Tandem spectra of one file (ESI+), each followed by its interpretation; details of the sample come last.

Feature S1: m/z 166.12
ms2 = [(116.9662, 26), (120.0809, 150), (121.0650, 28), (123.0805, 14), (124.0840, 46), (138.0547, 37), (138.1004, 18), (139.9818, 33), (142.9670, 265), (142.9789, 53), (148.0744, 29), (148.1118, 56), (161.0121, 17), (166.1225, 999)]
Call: Small ions: 120.0809 C8H10N+. No formula scored well. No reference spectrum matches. tR 0.6 min.

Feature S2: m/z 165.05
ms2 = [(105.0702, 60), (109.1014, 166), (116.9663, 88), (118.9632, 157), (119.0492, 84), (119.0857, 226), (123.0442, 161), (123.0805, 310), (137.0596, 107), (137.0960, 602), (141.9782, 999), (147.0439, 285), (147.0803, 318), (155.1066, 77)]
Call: Small ions: 105.0702 C8H9+. No formula scored well. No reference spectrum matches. tR 0.7 min.

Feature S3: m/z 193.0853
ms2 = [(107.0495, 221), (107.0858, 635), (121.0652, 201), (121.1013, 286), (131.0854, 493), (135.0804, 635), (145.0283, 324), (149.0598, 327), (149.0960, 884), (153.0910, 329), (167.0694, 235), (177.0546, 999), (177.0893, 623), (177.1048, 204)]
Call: Small ions: 149.0960 C10H13O+, 135.0804 C9H11O+, 107.0858 C8H11+. No formula scored well. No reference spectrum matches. tR 0.6 min.

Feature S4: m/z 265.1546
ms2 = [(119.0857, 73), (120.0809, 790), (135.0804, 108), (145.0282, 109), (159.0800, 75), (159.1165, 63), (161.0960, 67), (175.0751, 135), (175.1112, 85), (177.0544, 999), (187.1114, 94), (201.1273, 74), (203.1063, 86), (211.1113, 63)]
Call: Small ions: 135.0804 C9H11O+, 120.0809 C8H10N+, 119.0857 C9H11+. No formula scored well. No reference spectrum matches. tR 0.7 min.

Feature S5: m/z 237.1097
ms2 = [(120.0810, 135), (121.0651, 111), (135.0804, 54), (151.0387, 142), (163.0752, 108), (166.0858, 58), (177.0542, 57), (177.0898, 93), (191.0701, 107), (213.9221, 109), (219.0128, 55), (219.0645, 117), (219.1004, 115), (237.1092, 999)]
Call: Small ions: 120.0810 C8H10N+. No formula scored well. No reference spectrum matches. tR 0.7 min.

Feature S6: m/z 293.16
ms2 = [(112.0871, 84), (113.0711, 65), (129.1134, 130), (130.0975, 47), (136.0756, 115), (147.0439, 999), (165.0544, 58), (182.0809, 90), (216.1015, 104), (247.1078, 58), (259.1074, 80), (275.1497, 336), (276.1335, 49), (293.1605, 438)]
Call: Small ions: 136.0756 C8H10NO+, 129.1134 C5H13N4+, 113.0711 C5H9N2O+. No formula scored well. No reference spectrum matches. tR 0.6 min.

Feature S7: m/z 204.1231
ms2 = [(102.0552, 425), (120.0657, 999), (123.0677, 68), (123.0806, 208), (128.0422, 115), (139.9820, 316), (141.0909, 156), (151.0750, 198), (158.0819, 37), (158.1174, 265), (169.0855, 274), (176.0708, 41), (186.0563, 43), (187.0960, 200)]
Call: Small ions: 158.1174 C8H16NO2+, 120.0657 C4H10NO3+, 102.0552 C4H8NO2+. No formula scored well. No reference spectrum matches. tR 0.6 min.

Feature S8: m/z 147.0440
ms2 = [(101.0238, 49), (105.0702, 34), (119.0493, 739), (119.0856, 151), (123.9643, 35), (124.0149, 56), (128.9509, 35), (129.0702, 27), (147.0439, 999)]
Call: No formula scored well. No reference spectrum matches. tR 0.7 min.

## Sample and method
Organisms in the study include: Homo sapiens, Felis catus
Mass spectrometer: qExactive
Method: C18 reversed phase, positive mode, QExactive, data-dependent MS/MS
Extract: 70% methanol swab extract
Project: Fermentation Festival Samples GNPS
Tags: Fermentation
MassIVE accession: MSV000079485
